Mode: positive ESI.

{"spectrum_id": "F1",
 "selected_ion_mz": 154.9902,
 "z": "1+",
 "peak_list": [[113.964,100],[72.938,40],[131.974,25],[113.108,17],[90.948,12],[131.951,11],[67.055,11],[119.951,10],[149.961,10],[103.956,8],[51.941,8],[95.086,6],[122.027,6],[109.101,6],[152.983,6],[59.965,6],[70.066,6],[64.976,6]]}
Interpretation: Reads as iron adduct ion (FeC4H7N2O+). Observed at 234 s.

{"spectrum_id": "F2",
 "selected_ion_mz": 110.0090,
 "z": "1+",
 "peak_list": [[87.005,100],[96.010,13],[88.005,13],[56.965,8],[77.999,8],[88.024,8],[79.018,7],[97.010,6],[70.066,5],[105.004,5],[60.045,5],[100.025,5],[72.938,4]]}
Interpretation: Reads as magnesium adduct ion (MgC3H4NO2+). Observed at 241 s.

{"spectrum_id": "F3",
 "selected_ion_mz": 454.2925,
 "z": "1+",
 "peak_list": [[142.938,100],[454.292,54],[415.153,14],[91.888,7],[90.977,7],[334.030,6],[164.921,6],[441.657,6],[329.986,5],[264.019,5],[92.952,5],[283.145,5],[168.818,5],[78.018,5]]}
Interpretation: Ion formula C26H41NNaO4+; adduct and structure open. This ion alone may not settle the call. Much of the strong signal is not assigned to this ion. Observed at 233 s.

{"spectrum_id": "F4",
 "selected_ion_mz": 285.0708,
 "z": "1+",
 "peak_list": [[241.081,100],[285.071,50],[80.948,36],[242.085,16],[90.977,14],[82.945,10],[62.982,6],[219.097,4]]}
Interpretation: Likely inorganic or metal-containing ion. This scan alone may not settle the call. Observed at 234 s.

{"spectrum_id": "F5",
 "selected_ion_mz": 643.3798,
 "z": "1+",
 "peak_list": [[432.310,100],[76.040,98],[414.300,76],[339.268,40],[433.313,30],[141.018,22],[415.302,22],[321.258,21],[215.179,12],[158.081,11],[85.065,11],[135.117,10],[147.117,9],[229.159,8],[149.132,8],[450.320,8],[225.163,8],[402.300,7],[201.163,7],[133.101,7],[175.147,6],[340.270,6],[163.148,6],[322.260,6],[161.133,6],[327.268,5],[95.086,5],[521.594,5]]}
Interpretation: Tentatively Glycochenodeoxycholic acid 3-glucuronide, CC(CCC(=O)NCC(=O)O)C1CCC2C3C(O)CC4CC(OC5OC(C(=O)O)C(O)C(O)C5O)CCC4(C)C3CCC12C or a related isomer (C32H51NO11, [M+NH4]+). Class: Steroids and steroid derivatives. Observed at 235 s.
Ranked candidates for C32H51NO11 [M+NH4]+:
- Glycochenodeoxycholic acid 3-glucuronide, CC(CCC(=O)NCC(=O)O)C1CCC2C3C(O)CC4CC(OC5OC(C(=O)O)C(O)C(O)C5O)CCC4(C)C3CCC12C 33%
- other 67%
Annotated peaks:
- 76.040 = C2H6NO2+
- 85.065 = C5H9O+
- 95.086 = C7H11+
- 133.101 = C10H13+
- 135.117 = C10H15+
- 141.018 = C6H5O4+
- 147.117 = C11H15+
- 149.132 = C11H17+
- 158.081 = C7H12NO3+
- 161.133 = C12H17+
- 163.148 = C12H19+
- 175.147 = C13H19+
- 201.163 = C15H21+
- 215.179 = C16H23+
- 225.163 = C17H21+
- 229.159 = C16H21O+
- 321.258 = C24H33+
- 327.268 = C23H35O+
- 339.268 = C24H35O+
- 402.300 = C25H40NO3+
- 414.300 = C26H40NO3+
- 432.310 = C26H42NO4+
- 450.320 = C26H44NO5+

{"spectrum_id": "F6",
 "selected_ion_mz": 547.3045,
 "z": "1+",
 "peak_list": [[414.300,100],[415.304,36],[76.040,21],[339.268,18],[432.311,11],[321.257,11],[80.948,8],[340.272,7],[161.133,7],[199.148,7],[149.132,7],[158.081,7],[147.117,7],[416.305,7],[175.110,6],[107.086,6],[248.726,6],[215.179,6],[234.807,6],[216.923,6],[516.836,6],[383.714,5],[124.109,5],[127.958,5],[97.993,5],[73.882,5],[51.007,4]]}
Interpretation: Tentative composition C26H47N2O8S+. Observed at 232 s.

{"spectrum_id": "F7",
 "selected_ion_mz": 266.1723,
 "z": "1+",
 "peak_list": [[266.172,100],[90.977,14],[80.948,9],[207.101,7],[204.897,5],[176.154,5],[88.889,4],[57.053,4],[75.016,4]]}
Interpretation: Tentative composition C13H25NNaO3+. This ion alone may not settle the call. Observed at 229 s.

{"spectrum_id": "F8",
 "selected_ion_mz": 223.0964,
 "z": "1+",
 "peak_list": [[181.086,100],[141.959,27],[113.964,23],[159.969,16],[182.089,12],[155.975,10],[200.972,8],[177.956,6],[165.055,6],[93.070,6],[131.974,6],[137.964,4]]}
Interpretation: C12H15O4+; most likely C12H14O4 as [M+H]+. No structure assigned. Observed at 235 s.
Ranked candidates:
- CMPF, CCCc1oc(CCC(=O)O)c(C(=O)O)c1C as [M+H-H2O]+ 10%
- (5-hydroxy-4-methoxy-2-prop-1-enylphenyl) acetate, CC=Cc1cc(OC)c(O)cc1OC(C)=O as [M+H]+ 5%
- 6-hydroxy-7-methoxy-4,4-dimethyl-3H-chromen-2-one, COc1cc2c(cc1O)C(C)(C)CC(=O)O2 as [M+H]+ 3%
- 5,7-dimethoxy-4-methyl-3,4-dihydrochromen-2-one, COc1cc(OC)c2c(c1)OC(=O)CC2C as [M+H]+ 3%
- other 79%
Annotated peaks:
- 93.070 = C7H9+
- 165.055 = C9H9O3+ loss of C3H6O
- 181.086 = C10H13O3+ loss of C2H2O

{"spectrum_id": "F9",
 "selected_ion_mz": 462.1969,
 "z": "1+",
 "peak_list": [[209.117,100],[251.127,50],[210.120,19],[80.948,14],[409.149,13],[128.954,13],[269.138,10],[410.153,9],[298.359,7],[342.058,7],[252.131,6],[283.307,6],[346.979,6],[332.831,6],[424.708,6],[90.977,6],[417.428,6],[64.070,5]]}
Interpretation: Tentative composition C20H32NO11+. This scan alone may not settle the call. Observed at 236 s.
Annotated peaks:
- 209.117 = C12H17O3+
- 251.127 = C14H19O4+
- 269.138 = C14H21O5+
- 409.149 = C20H25O9+ loss of 2 H2O + NH3

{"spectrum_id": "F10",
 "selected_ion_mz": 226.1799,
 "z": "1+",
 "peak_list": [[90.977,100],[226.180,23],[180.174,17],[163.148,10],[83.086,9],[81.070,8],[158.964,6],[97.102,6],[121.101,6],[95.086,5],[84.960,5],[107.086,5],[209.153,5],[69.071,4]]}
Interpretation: Tentative composition C13H24NO2+. Much of the strong signal is not assigned to this ion. Observed at 228 s.

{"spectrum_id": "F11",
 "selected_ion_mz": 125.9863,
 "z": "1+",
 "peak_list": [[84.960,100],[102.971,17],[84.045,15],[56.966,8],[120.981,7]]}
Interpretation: Reads as calcium adduct ion (CaC3H4NO2+). Observed at 230 s.

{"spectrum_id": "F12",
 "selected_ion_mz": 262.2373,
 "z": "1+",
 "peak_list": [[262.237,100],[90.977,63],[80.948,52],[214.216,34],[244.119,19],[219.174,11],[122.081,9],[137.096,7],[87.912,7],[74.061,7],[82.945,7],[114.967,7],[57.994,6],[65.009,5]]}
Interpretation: Tentative composition C14H32NO3+. This scan alone may not settle the call. Much of the strong signal is not assigned to this ion. Observed at 230 s.

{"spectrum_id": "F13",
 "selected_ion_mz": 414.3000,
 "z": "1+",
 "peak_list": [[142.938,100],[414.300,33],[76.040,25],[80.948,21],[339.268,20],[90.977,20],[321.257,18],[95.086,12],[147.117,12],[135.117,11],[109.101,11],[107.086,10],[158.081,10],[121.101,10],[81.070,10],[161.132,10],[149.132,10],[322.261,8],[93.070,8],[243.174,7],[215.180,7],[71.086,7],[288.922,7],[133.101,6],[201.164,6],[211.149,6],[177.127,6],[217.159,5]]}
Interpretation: Ion formula C26H40NO3+; adduct and structure open. Observed at 233 s.

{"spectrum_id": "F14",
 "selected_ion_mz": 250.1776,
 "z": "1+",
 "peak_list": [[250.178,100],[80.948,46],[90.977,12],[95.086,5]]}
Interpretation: Ion formula C13H25NNaO2+; adduct and structure open. This ion alone may not settle the call. Observed at 237 s.

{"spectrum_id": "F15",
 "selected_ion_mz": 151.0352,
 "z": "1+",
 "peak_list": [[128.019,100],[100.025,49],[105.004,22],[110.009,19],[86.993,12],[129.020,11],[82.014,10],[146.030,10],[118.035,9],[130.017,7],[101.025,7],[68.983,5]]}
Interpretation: Reads as magnesium adduct ion (MgC5H7N2O2+). Observed at 231 s.

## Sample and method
Sample origin: Homo sapiens
MS platform: Q Exactive
Study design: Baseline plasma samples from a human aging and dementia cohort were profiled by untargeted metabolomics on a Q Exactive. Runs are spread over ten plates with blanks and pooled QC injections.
Sample: material: blood plasma
Title: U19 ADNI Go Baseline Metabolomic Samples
